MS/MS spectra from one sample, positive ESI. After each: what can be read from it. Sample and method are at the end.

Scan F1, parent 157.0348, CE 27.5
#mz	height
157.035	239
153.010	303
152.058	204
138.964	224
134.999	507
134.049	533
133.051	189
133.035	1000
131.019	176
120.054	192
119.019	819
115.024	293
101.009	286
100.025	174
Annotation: Mass differences fit C2H2O to 115.024.

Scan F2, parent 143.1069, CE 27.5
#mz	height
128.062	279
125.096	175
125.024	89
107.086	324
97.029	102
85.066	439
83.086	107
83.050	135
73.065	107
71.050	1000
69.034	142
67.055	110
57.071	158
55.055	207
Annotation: Ion C8H15O2+, likely [M+H]+ of C8H14O2; structure open. (p = 0.87).
Peak assignments: 125.096 C8H13O+ (loss of H2O); 107.086 C8H11+ (loss of 2 H2O); 85.066 C5H9O+ (loss of C3H6O); 83.086 C6H11+ (loss of C2H4O2); 83.050 C5H7O+ (loss of C3H8O); 73.065 C4H9O+ (loss of C4H6O); 71.050 C4H7O+ (loss of C4H8O); 69.034 C4H5O+ (loss of C4H10O); 67.055 C5H7+ (loss of C3H8O2); 57.071 C4H9+ (loss of C4H6O2); 55.055 C4H7+ (loss of C4H8O2)

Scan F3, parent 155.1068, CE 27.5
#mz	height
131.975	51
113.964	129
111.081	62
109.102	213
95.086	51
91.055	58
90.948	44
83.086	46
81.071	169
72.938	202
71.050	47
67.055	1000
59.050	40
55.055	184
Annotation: Ion C9H15O2+, likely [M+H]+ of C9H14O2; structure open. (p = 0.84).
Peak assignments: 111.081 C7H11O+ (loss of C2H4O); 109.102 C8H13+ (loss of CH2O2); 95.086 C7H11+ (loss of C2H4O2); 91.055 C7H7+ (loss of C2H8O2); 83.086 C6H11+ (loss of C3H4O2); 81.071 C6H9+ (loss of C3H6O2); 71.050 C4H7O+ (loss of C5H8O); 67.055 C5H7+ (loss of C4H8O2); 59.050 C3H7O+ (loss of C6H8O); 55.055 C4H7+

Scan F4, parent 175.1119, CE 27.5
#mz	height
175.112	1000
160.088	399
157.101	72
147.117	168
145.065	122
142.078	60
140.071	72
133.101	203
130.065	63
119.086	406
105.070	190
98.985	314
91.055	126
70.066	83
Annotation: Mass differences fit H2O to 157.101, CO to 147.117, C2H2O to 133.101. Fragments with one fitting formula: 157.101 C12H13+, 147.117 C11H15+, 133.101 C10H13+, 130.065 C9H8N+, 119.086 C9H11+, 105.070 C8H9+, 91.055 C7H7+.

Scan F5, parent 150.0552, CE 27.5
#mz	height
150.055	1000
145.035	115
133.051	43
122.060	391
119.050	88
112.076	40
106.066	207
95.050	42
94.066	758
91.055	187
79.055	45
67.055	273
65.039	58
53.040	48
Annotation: [M+H-H2O]+ of C8H9NO3, probably Pyridoxal, Cc1ncc(CO)c(C=O)c1O. (p = 0.73).
Peak assignments: 150.055 C8H8NO2+ precursor; 122.060 C7H8NO+ (loss of CO); 106.066 C7H8N+ (loss of CO2); 95.050 C6H7O+ (loss of C2HNO); 94.066 C6H8N+ (loss of C2O2); 91.055 C7H7+ (loss of CHNO2); 79.055 C6H7+ (loss of C2HNO2); 67.055 C5H7+ (loss of C3HNO2); 65.039 C5H5+ (loss of C3H3NO2); 53.040 C4H5+ (loss of C4H3NO2)
Possible structures for C8H9NO3 [M+H-H2O]+ (probability): Pyridoxal, Cc1ncc(CO)c(C=O)c1O (0.73); other (0.27)

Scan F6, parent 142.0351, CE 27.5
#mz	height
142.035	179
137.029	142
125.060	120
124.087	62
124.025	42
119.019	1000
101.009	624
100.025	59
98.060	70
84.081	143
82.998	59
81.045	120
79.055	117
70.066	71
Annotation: Not annotated.

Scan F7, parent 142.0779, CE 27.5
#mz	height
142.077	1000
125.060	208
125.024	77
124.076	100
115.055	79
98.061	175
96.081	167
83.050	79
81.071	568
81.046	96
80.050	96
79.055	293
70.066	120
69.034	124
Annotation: Fragments with one fitting formula: 115.055 C9H7+, 81.071 C6H9+, 79.055 C6H7+.

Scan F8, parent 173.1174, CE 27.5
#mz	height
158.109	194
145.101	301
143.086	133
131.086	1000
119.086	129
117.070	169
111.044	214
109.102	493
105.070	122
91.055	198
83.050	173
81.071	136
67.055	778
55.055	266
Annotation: Ion C9H17O3+, likely [M+H]+ of C9H16O3; structure open. (p = 0.97).
Peak assignments: 119.086 C9H11+ (loss of 3 H2O); 111.044 C6H7O2+ (loss of C3H10O); 109.102 C8H13+ (loss of CH2O2 + H2O); 105.070 C8H9+ (loss of CH8O3); 91.055 C7H7+ (loss of C2H10O3); 83.050 C5H7O+ (loss of C4H10O2); 81.071 C6H9+ (loss of C3H8O3); 67.055 C5H7+; 55.055 C4H7+

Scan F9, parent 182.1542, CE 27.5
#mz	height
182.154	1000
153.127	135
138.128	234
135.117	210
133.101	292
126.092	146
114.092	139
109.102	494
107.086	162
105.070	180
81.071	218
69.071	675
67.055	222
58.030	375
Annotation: Ion C11H20NO+, likely [M+H]+ of C11H19NO; structure open. (p = 0.84).
Peak assignments: 182.154 C11H20NO+ precursor; 153.127 C10H17O+ (loss of CH3N); 138.128 C9H16N+ (loss of C2H4O); 135.117 C10H15+ (loss of CH5NO); 133.101 C10H13+ (loss of CH7NO); 126.092 C7H12NO+ (loss of C4H8); 114.092 C6H12NO+ (loss of C5H8); 109.102 C8H13+ (loss of C3H7NO); 107.086 C8H11+ (loss of C3H9NO); 105.070 C8H9+ (loss of C3H11NO); 81.071 C6H9+; 69.071 C5H9+; 67.055 C5H7+; 58.030 C2H4NO+

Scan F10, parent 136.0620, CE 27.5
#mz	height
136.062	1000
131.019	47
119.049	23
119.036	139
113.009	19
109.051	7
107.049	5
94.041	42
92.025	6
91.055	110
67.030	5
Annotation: The ion is C5H6N5+.

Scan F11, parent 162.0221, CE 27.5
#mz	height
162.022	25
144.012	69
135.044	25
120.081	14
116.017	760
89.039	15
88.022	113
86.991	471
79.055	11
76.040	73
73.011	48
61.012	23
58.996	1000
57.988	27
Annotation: Ion C5H8NO3S+, likely [M+H]+ of C5H7NO3S; structure open. (p = 0.85).
Peak assignments: 162.022 C5H8NO3S+ precursor; 144.012 C5H6NO2S+ (loss of H2O); 116.017 C4H6NOS+ (loss of CH2O2); 88.022 C3H6NS+ (loss of C2H2O3); 86.991 C3H3OS+ (loss of C2H5NO2); 76.040 C2H6NO2+ (loss of C3H2OS); 73.011 C3H5S+ (loss of C2H3NO3); 58.996 C2H3S+
Possible structures for C5H7NO3S [M+H]+ (probability): 2-(thiirane-2-carbonylamino)acetic acid, O=C(O)CNC(=O)C1CS1 (0.14); 2-(2-sulfanylidenepropanoylamino)acetic acid, CC(=S)C(=O)NCC(=O)O (in silico) (0.05); other (0.81)

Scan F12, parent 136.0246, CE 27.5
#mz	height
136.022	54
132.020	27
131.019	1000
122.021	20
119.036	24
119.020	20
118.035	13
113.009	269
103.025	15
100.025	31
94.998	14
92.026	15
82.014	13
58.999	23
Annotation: Probably not a sample metabolite as such: magnesium adduct ion, MgC5H6NO2+. (p = 0.58).

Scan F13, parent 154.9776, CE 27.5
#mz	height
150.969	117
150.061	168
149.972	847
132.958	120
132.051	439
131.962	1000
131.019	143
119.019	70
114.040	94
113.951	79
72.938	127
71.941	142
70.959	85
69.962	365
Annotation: Reads as inorganic or metal-containing ion. (p = 0.80).

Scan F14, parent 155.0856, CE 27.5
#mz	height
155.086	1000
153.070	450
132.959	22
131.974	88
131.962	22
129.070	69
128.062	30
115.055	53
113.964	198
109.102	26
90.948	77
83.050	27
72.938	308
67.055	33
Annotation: Tentative composition C12H11+. This spectrum alone may not be enough to confirm it.

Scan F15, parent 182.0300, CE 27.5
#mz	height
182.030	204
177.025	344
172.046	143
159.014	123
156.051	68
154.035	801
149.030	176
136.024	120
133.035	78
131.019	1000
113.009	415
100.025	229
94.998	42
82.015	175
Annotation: Mass differences fit CO to 154.035, CH2O2 to 136.024.

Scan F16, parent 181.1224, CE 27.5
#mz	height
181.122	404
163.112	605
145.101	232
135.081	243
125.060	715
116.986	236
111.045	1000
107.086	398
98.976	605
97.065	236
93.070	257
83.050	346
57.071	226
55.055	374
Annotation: Ion C11H17O2+, likely [M+H]+ of C11H16O2; structure open. (p = 0.83).
Peak assignments: 181.122 C11H17O2+ precursor; 163.112 C11H15O+ (loss of H2O); 145.101 C11H13+ (loss of 2 H2O); 135.081 C9H11O+ (loss of C2H6O); 125.060 C7H9O2+ (loss of C4H8); 111.045 C6H7O2+ (loss of C5H10); 107.086 C8H11+ (loss of C3H6O2); 97.065 C6H9O+ (loss of C5H8O); 93.070 C7H9+ (loss of C4H8O2); 83.050 C5H7O+ (loss of C6H10O); 57.071 C4H9+; 55.055 C4H7+

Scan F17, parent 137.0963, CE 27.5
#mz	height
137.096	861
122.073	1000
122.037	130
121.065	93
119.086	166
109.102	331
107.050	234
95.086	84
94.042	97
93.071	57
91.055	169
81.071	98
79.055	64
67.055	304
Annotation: Ion C9H13O+, likely [M+H]+ of C9H12O; structure open. (p = 0.88).
Peak assignments: 137.096 C9H13O+ precursor; 122.073 C8H10O+•; 121.065 C8H9O+ (loss of CH4); 119.086 C9H11+ (loss of H2O); 109.102 C8H13+ (loss of CO); 107.050 C7H7O+ (loss of C2H6); 95.086 C7H11+ (loss of C2H2O); 93.071 C7H9+ (loss of C2H4O); 91.055 C7H7+ (loss of C2H6O); 81.071 C6H9+ (loss of C3H4O); 79.055 C6H7+ (loss of C3H6O); 67.055 C5H7+ (loss of C4H6O)
Possible structures for C9H12O [M+H]+ (probability): 2,4,4-trimethylcyclohexa-2,5-dien-1-one, CC1=CC(C)(C)C=CC1=O (0.22); 2,3,6-Trimethylphenol, Cc1ccc(C)c(O)c1C (0.15); 2,3,5-trimethylphenol, Cc1cc(C)c(C)c(O)c1 (0.09); 2,3,4-trimethylcyclohexa-2,5-dien-1-one, CC1=C(C)C(C)C=CC1=O (0.06); 3,4,5-trimethylphenol, Cc1cc(O)cc(C)c1C (0.06); other (0.42)

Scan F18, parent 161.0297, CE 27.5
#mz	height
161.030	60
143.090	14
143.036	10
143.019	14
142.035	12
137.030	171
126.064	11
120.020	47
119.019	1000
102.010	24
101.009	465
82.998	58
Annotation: Probably not a sample metabolite as such: magnesium adduct ion, MgC4H9O5+. (p = 0.83).

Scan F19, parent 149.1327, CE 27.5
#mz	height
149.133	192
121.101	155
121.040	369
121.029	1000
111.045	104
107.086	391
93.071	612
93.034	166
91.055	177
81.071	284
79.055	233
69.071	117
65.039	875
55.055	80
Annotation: The ion is C11H17+. (p = 1.00).
Peak assignments: 149.133 C11H17+ precursor; 121.101 C9H13+ (loss of C2H4); 107.086 C8H11+ (loss of C3H6); 93.071 C7H9+ (loss of C4H8); 91.055 C7H7+ (loss of C4H10); 81.071 C6H9+ (loss of C5H8); 79.055 C6H7+ (loss of C5H10); 69.071 C5H9+ (loss of C6H8); 65.039 C5H5+ (loss of C6H12); 55.055 C4H7+ (loss of C7H10)

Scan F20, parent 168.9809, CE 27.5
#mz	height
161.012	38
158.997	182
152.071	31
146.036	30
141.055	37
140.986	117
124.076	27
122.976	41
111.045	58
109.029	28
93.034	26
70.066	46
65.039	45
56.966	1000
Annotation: Mass differences fit CO to 140.986.

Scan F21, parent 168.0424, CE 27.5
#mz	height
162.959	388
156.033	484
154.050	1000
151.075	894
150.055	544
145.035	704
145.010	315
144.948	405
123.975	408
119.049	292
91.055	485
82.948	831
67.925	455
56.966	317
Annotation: Fragments with one fitting formula: 91.055 C7H7+.

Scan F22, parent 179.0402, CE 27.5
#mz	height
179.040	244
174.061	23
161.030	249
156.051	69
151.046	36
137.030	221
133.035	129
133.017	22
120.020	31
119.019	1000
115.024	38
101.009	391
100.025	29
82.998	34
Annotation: Mass differences fit H2O to 161.030, C2H2O to 137.030, CH2O2 to 133.035, C2H4O2 to 119.019.

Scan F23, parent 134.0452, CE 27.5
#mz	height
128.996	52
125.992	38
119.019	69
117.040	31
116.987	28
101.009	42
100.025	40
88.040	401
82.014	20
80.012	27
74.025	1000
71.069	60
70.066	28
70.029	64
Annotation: [M+H]+ of C4H7NO4; best candidate, uncertain: Aspartic acid, NC(CC(=O)O)C(=O)O. This spectrum alone may not be enough to confirm it. (p = 0.55).
Peak assignments: 88.040 C3H6NO2+ (loss of CH2O2); 74.025 C2H4NO2+ (loss of C2H4O2); 70.029 C3H4NO+ (loss of CH2O2 + H2O)
Possible structures for C4H7NO4 [M+H]+ (probability): Aspartic acid, NC(CC(=O)O)C(=O)O (0.55); other (0.45)

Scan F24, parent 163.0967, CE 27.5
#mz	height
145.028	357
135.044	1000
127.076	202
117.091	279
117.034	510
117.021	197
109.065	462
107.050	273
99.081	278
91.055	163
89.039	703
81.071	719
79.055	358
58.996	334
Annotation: Ion C7H15O4+, likely [M+H]+ of C7H14O4; structure open.

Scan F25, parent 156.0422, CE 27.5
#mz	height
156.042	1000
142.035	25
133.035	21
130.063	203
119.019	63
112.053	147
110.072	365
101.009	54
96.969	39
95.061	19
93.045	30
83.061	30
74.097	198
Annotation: Mass differences fit CO2 to 112.053, C3H9N to 96.969. Fragments with one fitting formula: 93.045 C5H5N2+.

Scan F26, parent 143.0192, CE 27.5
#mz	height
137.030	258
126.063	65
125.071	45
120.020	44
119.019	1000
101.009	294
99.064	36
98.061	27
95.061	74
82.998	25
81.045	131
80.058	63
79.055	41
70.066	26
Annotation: Mass differences fit C2H2O to 101.009.

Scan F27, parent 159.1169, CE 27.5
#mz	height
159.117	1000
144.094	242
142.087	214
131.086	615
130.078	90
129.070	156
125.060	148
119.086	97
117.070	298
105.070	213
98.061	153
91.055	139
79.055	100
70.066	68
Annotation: Mass differences fit C2H4 to 131.086, C3H6 to 117.070, C5H8 to 91.055. Fragments with one fitting formula: 131.086 C10H11+, 129.070 C10H9+, 119.086 C9H11+, 117.070 C9H9+, 105.070 C8H9+, 91.055 C7H7+, 79.055 C6H7+.

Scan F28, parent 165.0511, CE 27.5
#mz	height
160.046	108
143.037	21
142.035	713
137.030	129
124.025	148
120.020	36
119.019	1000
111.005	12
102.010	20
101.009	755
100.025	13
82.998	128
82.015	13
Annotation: Probably not a sample metabolite as such: magnesium adduct ion, MgC6H9N2O2+. (p = 0.65).

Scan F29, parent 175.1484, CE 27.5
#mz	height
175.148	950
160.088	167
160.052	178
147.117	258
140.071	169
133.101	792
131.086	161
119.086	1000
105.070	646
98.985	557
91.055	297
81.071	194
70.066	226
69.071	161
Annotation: Mass differences fit C2H4 to 147.117, C3H6 to 133.101, C4H8 to 119.086. Fragments with one fitting formula: 147.117 C11H15+, 133.101 C10H13+, 131.086 C10H11+, 119.086 C9H11+, 105.070 C8H9+, 91.055 C7H7+, 81.071 C6H9+.

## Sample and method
Species named by the depositors: Lycium chinense
MS platform: Q Exactive
Data set: Reference metabolome of Lycium chinense, several tissues, redundant spectra removed
